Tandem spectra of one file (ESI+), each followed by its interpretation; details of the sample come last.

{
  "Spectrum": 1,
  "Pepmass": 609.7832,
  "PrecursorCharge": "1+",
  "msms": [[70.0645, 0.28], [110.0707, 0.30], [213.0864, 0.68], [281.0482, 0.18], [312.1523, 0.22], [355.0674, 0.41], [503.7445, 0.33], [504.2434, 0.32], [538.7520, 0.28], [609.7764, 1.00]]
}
Low-mass fragments fit 70.0645 C4H8N+.

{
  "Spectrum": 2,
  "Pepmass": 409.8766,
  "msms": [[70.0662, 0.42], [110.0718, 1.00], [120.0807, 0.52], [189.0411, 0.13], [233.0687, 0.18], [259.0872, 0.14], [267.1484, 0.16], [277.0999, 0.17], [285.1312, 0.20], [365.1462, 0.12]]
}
Low-mass fragments fit 120.0807 C8H10N+, 70.0662 C4H8N+.

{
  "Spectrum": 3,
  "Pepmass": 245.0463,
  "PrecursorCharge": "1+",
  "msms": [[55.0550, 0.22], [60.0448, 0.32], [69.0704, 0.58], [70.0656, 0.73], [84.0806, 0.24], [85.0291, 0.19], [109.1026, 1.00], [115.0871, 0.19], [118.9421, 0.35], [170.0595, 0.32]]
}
Not annotated.

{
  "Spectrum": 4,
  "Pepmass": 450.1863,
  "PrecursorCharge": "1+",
  "msms": [[70.0647, 0.35, "C4H8N+"], [104.1070, 1.00, "C5H14NO+"], [120.0816, 0.14, "C8H10N+"], [159.1112, 0.21], [215.1013, 0.28], [255.9581, 0.16], [267.1176, 0.22], [391.1097, 0.81, "C14H25NaO9P+ loss of C3H9N"], [392.1082, 0.16, "C13H24NNaO9P+ loss of C4H10"], [450.1877, 0.24, "precursor"]]
}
Likely the lipid LPC 9:1;O2 (C17H34NO9P, [M+Na]+). Confidence 0.79.

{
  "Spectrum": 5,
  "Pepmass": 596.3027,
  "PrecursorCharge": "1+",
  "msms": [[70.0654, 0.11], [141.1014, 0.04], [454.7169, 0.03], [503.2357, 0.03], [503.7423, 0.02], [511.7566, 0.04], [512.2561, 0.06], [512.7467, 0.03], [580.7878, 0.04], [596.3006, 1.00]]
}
Low-mass fragments fit 70.0654 C4H8N+.

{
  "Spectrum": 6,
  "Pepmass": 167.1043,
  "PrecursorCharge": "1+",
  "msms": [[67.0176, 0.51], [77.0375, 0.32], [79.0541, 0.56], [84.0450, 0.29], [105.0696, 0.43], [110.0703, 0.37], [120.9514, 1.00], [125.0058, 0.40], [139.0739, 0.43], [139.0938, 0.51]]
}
Mass differences fit C2H4 to 139.0739.

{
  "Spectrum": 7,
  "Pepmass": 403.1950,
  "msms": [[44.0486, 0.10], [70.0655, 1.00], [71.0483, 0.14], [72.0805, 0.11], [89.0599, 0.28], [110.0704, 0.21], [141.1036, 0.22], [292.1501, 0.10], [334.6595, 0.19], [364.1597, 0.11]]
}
Low-mass fragments fit 89.0599 C4H9O2+, 72.0805 C4H10N+, 70.0655 C4H8N+, 44.0486 C2H6N+.

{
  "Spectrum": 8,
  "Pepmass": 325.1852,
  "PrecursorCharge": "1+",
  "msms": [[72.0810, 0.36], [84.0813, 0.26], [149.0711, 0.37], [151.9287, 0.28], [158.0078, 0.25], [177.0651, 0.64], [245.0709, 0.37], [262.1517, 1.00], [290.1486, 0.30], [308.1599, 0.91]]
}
Mass differences fit H2O + NH3 to 290.1486. Low-mass fragments fit 84.0813 C5H10N+, 72.0810 C4H10N+.

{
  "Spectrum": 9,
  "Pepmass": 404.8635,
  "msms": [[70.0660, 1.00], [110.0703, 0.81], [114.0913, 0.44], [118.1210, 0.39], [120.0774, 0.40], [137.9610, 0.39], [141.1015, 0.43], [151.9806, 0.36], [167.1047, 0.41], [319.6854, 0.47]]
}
Low-mass fragments fit 70.0660 C4H8N+.

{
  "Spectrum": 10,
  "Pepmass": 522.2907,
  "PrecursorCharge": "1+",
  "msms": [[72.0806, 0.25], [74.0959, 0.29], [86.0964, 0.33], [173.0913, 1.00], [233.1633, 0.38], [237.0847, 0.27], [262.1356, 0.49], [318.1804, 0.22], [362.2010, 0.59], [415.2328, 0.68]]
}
Low-mass fragments fit 86.0964 C5H12N+, 74.0959 C4H12N+, 72.0806 C4H10N+.

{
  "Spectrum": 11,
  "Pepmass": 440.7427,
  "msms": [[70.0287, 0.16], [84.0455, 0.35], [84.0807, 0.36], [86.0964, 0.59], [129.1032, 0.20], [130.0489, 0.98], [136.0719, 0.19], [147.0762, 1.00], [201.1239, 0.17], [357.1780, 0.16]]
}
Low-mass fragments fit 129.1032 C6H13N2O+, 86.0964 C5H12N+, 84.0807 C5H10N+, 84.0455 C4H6NO+, 70.0287 C3H4NO+.

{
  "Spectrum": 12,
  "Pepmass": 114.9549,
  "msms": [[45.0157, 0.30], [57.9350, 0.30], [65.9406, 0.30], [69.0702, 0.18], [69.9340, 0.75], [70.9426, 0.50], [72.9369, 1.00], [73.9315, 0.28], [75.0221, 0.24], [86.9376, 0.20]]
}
Reads as inorganic or metal-containing ion. Confidence 0.80.

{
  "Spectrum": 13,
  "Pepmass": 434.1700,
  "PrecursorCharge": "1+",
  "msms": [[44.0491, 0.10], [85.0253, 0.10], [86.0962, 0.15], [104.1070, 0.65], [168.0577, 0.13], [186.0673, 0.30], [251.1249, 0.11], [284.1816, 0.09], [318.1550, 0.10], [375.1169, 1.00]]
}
Low-mass fragments fit 104.1070 C5H14NO+, 86.0962 C5H12N+, 44.0491 C2H6N+.

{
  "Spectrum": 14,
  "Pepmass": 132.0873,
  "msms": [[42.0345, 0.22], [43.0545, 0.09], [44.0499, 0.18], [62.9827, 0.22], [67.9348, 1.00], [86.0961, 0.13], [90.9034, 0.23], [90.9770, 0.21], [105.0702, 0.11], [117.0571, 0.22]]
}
Low-mass fragments fit 86.0961 C5H12N+.

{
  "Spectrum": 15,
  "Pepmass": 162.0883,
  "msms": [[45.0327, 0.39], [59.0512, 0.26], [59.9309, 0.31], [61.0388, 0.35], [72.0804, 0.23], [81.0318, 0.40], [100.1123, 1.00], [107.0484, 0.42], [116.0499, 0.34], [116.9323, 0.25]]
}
Low-mass fragments fit 72.0804 C4H10N+, 45.0327 C2H5O+.

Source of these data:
Sample origin: Homo sapiens
Acquired on: 6545 Q-TOF LC/MS
Study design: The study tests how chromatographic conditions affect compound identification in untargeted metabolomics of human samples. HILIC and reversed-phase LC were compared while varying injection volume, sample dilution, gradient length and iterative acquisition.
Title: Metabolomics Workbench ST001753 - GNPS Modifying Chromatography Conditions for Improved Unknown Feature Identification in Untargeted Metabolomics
